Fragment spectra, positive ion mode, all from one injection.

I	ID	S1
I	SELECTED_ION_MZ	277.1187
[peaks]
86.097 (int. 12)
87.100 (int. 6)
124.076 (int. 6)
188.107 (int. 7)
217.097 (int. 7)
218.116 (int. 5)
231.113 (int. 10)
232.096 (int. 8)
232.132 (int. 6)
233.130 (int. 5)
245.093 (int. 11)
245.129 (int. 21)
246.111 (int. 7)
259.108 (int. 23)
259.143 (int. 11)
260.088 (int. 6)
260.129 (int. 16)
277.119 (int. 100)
Assigned ions: 259.108 C14H15N2O3+, 245.093 C13H13N2O3+, 231.113 C13H15N2O2+, 217.097 C12H13N2O2+, 188.107 C12H14NO+, 86.097 C5H12N+. C14H17N2O4+; most likely C14H16N2O4 as [M+H]+. No structure assigned. Retention time: 232 s.

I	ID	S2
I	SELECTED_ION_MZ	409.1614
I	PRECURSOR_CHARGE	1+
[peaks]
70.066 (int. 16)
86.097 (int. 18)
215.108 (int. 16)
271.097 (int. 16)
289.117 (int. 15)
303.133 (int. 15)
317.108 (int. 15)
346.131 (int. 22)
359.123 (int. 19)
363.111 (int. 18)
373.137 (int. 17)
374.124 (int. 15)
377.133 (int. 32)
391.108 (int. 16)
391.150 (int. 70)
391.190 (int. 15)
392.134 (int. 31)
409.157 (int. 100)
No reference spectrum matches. Formula candidates: C20H26FN2O4S+ (score 0.77, explains 81%). If right, neutral C20H25FN2O4S, [M+H]+. Assuming C20H26FN2O4S+: fragments: 392.134 C20H23FNO4S+, 391.150 C20H24FN2O3S+, 377.133 C19H22FN2O3S+. Mass differences fit H2O + NH3 to 374.124. Retention time: 232 s.

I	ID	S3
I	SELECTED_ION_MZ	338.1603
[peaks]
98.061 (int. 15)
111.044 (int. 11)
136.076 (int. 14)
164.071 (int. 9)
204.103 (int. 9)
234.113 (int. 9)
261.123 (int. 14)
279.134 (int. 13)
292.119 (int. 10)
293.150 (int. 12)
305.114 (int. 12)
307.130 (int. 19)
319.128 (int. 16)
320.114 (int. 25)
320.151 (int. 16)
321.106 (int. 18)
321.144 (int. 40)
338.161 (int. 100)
Fragments: 320.151 C17H22NO5+, 136.076 C8H10NO+, 98.061 C5H8NO+. Best ion formula, uncertain: C17H24NO6+. Retention time: 233 s.

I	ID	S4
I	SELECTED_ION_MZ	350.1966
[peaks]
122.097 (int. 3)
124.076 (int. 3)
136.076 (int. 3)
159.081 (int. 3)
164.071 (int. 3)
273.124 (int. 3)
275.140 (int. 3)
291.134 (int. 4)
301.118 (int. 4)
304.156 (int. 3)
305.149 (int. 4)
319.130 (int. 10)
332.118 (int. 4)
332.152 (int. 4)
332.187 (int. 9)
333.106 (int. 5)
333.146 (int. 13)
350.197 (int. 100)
Best ion formula, uncertain: C19H28NO5+. This scan alone may not settle the call. Retention time: 235 s.

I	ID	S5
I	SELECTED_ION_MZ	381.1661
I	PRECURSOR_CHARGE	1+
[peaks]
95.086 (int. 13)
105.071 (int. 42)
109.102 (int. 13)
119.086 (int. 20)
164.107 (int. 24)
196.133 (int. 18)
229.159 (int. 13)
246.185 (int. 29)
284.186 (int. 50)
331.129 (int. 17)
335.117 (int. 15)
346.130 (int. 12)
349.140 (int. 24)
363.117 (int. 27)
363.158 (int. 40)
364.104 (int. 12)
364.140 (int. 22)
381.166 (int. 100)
Best ion formula, uncertain: C18H25N2O7+. This ion alone may not settle the call. Retention time: 236 s.

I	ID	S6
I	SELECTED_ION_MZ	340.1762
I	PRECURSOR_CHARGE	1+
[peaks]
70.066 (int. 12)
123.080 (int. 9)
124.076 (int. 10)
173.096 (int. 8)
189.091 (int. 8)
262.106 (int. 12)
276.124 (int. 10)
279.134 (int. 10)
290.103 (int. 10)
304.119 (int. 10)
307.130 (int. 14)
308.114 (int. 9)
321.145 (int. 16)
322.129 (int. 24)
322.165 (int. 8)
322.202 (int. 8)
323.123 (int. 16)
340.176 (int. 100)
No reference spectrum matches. No confident formula. Low-mass fragments fit 70.066 C4H8N+. Retention time: 236 s.

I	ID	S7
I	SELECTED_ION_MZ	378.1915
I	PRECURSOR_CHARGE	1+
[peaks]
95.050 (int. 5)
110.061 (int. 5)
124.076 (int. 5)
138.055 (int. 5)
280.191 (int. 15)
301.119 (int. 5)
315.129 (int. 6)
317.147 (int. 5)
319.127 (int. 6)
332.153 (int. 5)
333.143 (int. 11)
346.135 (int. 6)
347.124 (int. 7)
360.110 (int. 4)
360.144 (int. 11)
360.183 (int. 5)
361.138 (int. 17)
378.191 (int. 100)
Main product ions: 360.183 C20H26NO5+, 280.191 C16H26NO3+. Best ion formula, uncertain: C20H28NO6+. Retention time: 236 s.

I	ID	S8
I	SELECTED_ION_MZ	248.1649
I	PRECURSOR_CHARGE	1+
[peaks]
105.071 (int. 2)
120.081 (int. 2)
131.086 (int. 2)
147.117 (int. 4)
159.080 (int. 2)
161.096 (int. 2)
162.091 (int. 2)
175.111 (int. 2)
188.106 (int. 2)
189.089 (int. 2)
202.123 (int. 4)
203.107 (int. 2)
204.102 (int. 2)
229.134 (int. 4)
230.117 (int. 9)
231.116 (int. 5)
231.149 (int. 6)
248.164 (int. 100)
Assigned ions: 204.102 C12H14NO2+, 202.123 C13H16NO+, 147.117 C11H15+, 131.086 C10H11+. Ion formula C15H22NO2+; adduct and structure open. Retention time: 236 s.

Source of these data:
Listed for the study as a whole: Synechococcus, environmental samples
Instrument: Q Exactive
Sample metadata: method: Pos mode, MS2; material: marine DOM
Dataset: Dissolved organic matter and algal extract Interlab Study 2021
Keywords: Marine water, Phytoplankton
